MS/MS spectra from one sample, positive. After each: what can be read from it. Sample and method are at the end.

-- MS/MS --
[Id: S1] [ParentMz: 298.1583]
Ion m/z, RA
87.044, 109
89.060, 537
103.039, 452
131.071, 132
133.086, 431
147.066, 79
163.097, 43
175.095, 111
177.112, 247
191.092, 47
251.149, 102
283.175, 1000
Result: Small ions: 89.060 C4H9O2+, 87.044 C4H7O2+. Formula: undetermined. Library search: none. It comes off at 2.4 min.

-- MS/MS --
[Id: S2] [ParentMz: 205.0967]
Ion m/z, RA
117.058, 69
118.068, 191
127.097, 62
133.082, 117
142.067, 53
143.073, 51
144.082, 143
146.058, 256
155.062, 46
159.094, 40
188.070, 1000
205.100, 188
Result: Likely Tryptophan, NC(Cc1c[nH]c2ccccc12)C(=O)O (C11H12N2O2, [M+H]+). Likely class: Indoles and derivatives. This scan alone may not settle the call. (p = 0.84). It comes off at 2.1 min.
Fragment ions: 188.070 = C11H10NO2+ (NH3 lost)
Chance of each structure for C11H12N2O2 [M+H]+: 0.84 Tryptophan, NC(Cc1c[nH]c2ccccc12)C(=O)O; 0.16 not listed

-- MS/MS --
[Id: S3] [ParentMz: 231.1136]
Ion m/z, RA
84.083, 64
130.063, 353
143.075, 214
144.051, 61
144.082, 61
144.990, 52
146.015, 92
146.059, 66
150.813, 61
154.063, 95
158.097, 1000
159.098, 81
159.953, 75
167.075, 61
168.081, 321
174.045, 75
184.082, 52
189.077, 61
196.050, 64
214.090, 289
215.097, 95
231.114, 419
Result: The ion is C13H15N2O2+. This scan alone may not settle the call. It comes off at 2.5 min.

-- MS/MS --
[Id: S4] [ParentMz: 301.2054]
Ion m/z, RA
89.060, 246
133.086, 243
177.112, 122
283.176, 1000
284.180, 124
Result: Small ions: 89.060 C4H9O2+. Formula: undetermined. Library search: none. It comes off at 2.4 min.

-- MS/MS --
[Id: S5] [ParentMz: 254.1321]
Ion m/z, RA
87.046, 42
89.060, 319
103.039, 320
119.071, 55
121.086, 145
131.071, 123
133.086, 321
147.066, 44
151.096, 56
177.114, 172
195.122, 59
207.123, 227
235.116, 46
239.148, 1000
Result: Formula: undetermined. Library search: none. It comes off at 2.2 min.

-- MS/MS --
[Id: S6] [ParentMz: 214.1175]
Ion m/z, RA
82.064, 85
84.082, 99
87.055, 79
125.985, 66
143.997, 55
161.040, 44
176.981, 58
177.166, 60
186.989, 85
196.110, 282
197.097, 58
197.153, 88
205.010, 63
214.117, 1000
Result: Tentative composition C9H16N3O3+. This scan alone may not settle the call. It comes off at 0.7 min.

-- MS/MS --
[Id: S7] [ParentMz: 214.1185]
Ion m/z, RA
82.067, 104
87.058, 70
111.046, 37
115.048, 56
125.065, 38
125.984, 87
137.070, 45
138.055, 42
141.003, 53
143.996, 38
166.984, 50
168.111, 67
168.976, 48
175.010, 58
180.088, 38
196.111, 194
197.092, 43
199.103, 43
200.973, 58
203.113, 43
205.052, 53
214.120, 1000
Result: Tentative composition C9H16N3O3+. It comes off at 0.7 min.

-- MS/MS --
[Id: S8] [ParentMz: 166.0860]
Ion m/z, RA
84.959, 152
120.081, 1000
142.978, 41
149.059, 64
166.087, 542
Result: Best structure, with high confidence: Phenylalanine, NC(Cc1ccccc1)C(=O)O (C9H11NO2, [M+H]+). Likely class: Carboxylic acids and derivatives. This scan alone may not settle the call. (p = 0.92). It comes off at 1.0 min.
Fragment ions: 120.081 = C8H10N+ phenylalanine immonium; 149.059 = C9H9O2+ (NH3 lost); 166.087 = precursor
Chance of each structure for C9H11NO2 [M+H]+: 0.92 Phenylalanine, NC(Cc1ccccc1)C(=O)O; 0.08 not listed

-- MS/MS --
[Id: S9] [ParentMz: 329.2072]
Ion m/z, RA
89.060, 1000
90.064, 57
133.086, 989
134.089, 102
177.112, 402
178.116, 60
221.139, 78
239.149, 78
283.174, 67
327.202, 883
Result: Small ions: 89.060 C4H9O2+. Formula: undetermined. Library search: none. It comes off at 2.5 min.

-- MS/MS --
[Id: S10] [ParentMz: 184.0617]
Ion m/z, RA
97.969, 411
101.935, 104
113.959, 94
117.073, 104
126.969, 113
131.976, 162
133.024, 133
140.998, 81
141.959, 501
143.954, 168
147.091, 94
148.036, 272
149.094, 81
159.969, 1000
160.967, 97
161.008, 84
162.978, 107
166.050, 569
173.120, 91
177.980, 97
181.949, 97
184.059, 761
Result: Precursor loses H2O to 166.050. Formula: undetermined. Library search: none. It comes off at 0.8 min.

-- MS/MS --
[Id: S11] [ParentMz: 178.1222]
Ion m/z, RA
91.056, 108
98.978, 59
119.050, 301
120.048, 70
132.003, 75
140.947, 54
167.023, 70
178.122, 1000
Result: The ion is C11H16NO+. This scan alone may not settle the call. It comes off at 1.9 min.

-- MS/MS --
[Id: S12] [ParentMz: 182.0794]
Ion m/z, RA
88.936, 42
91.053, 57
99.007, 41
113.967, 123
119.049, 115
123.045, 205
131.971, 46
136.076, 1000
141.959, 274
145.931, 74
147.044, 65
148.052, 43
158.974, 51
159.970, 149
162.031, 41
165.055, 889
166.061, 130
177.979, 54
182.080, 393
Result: Small ions: 136.076 C8H10NO+, 91.053 C7H7+. Formula: undetermined. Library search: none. It comes off at 0.6 min.

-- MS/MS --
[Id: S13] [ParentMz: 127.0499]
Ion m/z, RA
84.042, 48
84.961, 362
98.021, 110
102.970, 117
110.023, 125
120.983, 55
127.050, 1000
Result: Tentative composition C5H7N2O2+. This scan alone may not settle the call. It comes off at 0.6 min.

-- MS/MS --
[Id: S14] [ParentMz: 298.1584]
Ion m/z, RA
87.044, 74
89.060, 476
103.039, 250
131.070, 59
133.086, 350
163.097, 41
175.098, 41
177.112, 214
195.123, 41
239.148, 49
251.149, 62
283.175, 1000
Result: Small ions: 89.060 C4H9O2+, 87.044 C4H7O2+. Formula: undetermined. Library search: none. It comes off at 2.4 min.

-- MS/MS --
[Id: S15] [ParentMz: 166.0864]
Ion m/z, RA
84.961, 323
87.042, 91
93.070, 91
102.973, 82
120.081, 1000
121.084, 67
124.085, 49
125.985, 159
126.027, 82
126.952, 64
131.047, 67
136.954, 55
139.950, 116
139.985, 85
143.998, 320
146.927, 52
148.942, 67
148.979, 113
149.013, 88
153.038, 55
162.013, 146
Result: The ion is C9H12NO2+. This scan alone may not settle the call. It comes off at 0.9 min.

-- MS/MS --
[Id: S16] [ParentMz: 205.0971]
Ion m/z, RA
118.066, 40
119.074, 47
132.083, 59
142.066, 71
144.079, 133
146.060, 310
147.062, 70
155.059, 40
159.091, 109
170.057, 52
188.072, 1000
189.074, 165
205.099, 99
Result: The ion is C11H13N2O2+. This scan alone may not settle the call. It comes off at 2.2 min.

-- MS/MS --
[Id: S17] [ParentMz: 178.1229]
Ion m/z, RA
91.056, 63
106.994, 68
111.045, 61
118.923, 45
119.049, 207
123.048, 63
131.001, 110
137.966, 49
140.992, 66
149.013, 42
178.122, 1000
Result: The ion is C11H16NO+. It comes off at 1.9 min.

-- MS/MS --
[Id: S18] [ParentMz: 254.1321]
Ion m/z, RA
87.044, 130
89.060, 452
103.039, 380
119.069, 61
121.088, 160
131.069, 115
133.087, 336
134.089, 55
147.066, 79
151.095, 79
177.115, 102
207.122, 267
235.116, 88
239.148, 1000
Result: Small ions: 119.069 C5H11O3+. Formula: undetermined. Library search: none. It comes off at 2.3 min.

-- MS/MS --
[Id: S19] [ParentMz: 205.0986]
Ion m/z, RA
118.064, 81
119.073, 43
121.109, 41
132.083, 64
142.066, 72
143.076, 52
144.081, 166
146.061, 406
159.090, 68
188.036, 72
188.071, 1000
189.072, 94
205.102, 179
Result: Precursor loses NH3 to 188.071. Small ions: 144.081 C10H10N+, 142.066 C10H8N+. Formula: undetermined. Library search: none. It comes off at 2.1 min.

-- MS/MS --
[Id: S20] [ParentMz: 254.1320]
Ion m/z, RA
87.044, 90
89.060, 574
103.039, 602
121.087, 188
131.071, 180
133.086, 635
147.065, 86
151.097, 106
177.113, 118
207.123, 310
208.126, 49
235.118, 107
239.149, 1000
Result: Formula: undetermined. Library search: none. It comes off at 2.3 min.

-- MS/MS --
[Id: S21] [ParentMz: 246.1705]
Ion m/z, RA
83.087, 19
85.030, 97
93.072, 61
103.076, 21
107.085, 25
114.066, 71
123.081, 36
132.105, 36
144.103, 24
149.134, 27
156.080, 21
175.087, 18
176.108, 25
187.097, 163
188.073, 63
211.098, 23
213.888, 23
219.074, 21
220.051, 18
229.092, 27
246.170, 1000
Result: Tentative composition C12H24NO4+. It comes off at 2.3 min.

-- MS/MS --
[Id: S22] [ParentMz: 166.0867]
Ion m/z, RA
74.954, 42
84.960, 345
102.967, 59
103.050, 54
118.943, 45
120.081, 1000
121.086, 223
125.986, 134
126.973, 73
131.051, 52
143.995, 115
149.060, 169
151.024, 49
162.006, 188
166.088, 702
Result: Precursor loses NH3 to 149.060, CH2O2 to 120.081. Small ions: 120.081 C8H10N+. Formula: undetermined. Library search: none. It comes off at 1.0 min.

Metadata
Organism: Homo sapiens
Acquired on: maXis impact HD
Study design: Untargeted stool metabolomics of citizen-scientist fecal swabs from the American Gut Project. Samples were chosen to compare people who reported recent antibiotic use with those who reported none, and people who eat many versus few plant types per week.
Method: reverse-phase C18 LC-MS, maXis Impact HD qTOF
Material: stool (fecal swab)
Extract: 90% ethanol-water
Project: American Gut Phase 1 - Metabolomics
Tags: human, stool, fecal, metabolome
Accession: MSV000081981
